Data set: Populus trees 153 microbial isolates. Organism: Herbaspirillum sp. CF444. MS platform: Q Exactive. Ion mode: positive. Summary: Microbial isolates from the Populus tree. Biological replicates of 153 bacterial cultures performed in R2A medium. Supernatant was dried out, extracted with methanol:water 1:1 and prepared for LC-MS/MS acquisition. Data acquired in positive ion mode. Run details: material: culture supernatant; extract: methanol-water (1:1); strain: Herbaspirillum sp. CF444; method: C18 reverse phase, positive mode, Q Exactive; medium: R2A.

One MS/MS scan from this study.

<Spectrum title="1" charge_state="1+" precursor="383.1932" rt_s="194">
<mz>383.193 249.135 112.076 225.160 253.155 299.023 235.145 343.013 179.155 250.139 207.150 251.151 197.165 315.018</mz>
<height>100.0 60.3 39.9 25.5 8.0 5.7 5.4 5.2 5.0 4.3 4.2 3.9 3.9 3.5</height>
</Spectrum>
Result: Tentative composition C17H27N4O6+.
Peaks: 112.076 C6H10NO+; 179.155 C11H19N2+; 197.165 C11H21N2O+; 207.150 C12H19N2O+; 225.160 C12H21N2O2+; 235.145 C13H19N2O2+; 249.135 C12H17N4O2+; 251.151 C12H19N4O2+; 253.155 C13H21N2O3+; 383.193 C17H27N4O6+ (precursor)
